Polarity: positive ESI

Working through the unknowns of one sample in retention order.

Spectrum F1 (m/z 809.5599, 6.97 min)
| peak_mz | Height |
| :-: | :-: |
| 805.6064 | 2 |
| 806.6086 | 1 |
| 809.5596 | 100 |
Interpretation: Best ion formula, uncertain: C40H82NaO14+. This ion alone may not settle the call.

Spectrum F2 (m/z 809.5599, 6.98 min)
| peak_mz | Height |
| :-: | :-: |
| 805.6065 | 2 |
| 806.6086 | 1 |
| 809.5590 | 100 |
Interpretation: Best ion formula, uncertain: C40H82NaO14+. This ion alone may not settle the call.

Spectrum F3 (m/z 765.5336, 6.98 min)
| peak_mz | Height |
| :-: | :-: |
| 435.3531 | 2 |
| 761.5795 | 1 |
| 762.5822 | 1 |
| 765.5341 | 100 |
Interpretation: Best ion formula, uncertain: C38H78NaO13+. This ion alone may not settle the call.

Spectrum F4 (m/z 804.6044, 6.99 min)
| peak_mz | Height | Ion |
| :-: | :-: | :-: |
| 89.0598 | 29 | C4H9O2+ |
| 90.0624 | 2 |  |
| 97.1008 | 3 | C7H13+ |
| 99.1155 | 2 |  |
| 113.1358 | 2 |  |
| 131.0704 | 2 | C6H11O3+ |
| 133.0860 | 12 |  |
| 177.1128 | 8 |  |
| 178.1185 | 2 |  |
| 184.0733 | 4 | C9H12O4+• |
| 197.2303 | 3 |  |
| 221.1385 | 2 | C10H21O5+ |
| 329.2233 | 2 |  |
| 329.3009 | 3 |  |
| 353.2097 | 2 | C23H29O3+ |
| 391.3020 | 2 |  |
| 421.3285 | 2 |  |
| 435.3294 | 2 | C23H47O7+ |
| 435.3636 | 7 | C31H47O+ |
| 436.3699 | 3 |  |
| 437.2875 | 2 | C25H41O6+ |
| 743.5454 | 6 |  |
| 744.5498 | 6 |  |
| 787.5805 | 8 | C40H83O14+ (NH3 lost) |
| 788.5798 | 4 |  |
| 801.4934 | 6 |  |
| 801.5532 | 4 |  |
| 804.6029 | 100 | C40H86NO14+ precursor |
Interpretation: C40H86NO14+; most likely C40H82O14 as [M+NH4]+. No structure assigned. Estimated probability 0.74.
Ranked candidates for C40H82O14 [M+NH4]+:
- CCCCCCCCCCCCCCOCCOCCOCCOCCOCCOCCOCCOCCOCCOCCOCCOCCOCCO (40%)
- none of these (60%)

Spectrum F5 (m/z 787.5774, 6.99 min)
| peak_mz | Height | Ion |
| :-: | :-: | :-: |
| 85.1028 | 7 |  |
| 87.0443 | 9 | C4H7O2+ |
| 89.0588 | 52 | C4H9O2+ |
| 99.1164 | 7 | C7H15+ |
| 117.0893 | 5 |  |
| 133.0855 | 50 |  |
| 134.0871 | 8 |  |
| 161.1164 | 6 | C8H17O3+ |
| 175.0944 | 8 |  |
| 177.1126 | 14 |  |
| 197.2264 | 6 | C14H29+ |
| 221.1414 | 18 |  |
| 265.1655 | 10 | C12H25O6+ |
| 285.2798 | 9 | C18H37O2+ |
| 286.2823 | 8 |  |
| 329.3108 | 8 |  |
| 353.2115 | 8 | C23H29O3+ |
| 417.2993 | 5 | C26H41O4+ |
| 435.3592 | 5 |  |
| 485.2960 | 7 | C22H45O11+ |
| 547.3219 | 6 |  |
| 591.3750 | 12 |  |
| 783.5256 | 9 |  |
| 784.5021 | 10 |  |
| 785.4332 | 9 |  |
| 785.4955 | 8 |  |
| 785.5629 | 7 |  |
| 787.5776 | 100 | C40H83O14+ precursor |
Interpretation: C40H83O14+; most likely C40H82O14 as [M+H]+. No structure assigned. Class: Organooxygen compounds. A better scan would help confirm this. Estimated probability 0.76.
Ranked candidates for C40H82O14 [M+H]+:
- CCCCCCCCCCCCCCOCCOCCOCCOCCOCCOCCOCCOCCOCCOCCOCCOCCOCCO (25%)
- none of these (75%)

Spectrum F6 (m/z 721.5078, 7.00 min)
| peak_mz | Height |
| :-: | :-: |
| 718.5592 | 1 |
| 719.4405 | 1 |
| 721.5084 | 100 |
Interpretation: Best ion formula, uncertain: C36H74NaO12+. This ion alone may not settle the call.

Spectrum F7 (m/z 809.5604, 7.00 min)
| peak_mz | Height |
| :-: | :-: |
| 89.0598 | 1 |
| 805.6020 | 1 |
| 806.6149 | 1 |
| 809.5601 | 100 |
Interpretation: Best ion formula, uncertain: C40H82NaO14+. This ion alone may not settle the call.

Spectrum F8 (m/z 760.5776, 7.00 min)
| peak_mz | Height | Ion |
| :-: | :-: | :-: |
| 85.1006 | 2 | C6H13+ |
| 87.0399 | 1 |  |
| 89.0595 | 20 | C4H9O2+ |
| 113.1325 | 2 | C8H17+ |
| 117.0864 | 1 |  |
| 131.0697 | 2 | C6H11O3+ |
| 133.0854 | 16 |  |
| 177.1111 | 8 |  |
| 197.2239 | 3 |  |
| 221.1400 | 2 |  |
| 265.1668 | 2 | C15H23NO3+• |
| 286.2767 | 1 |  |
| 309.1907 | 2 | C14H29O7+ |
| 329.3059 | 2 | C20H41O3+ |
| 417.3589 | 2 |  |
| 432.3205 | 2 |  |
| 433.3289 | 2 |  |
| 435.3589 | 5 |  |
| 699.5189 | 5 |  |
| 700.5336 | 2 |  |
| 701.5356 | 2 |  |
| 743.5521 | 11 | C38H79O13+ (NH3 lost) |
| 744.5524 | 5 |  |
| 757.4341 | 3 |  |
| 757.4906 | 2 |  |
| 758.4588 | 2 |  |
| 758.5167 | 1 |  |
| 760.5765 | 100 | C38H82NO13+ precursor |
Interpretation: [M+NH4]+ of C38H78O13; a weak lead is CCCCCCCCCCCCCCOCCOCCOCCOCCOCCOCCOCCOCCOCCOCCOCCOCCO or something close to it. Estimated probability 0.51.
Ranked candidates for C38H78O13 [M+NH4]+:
- CCCCCCCCCCCCCCOCCOCCOCCOCCOCCOCCOCCOCCOCCOCCOCCOCCO (40%)
- none of these (60%)
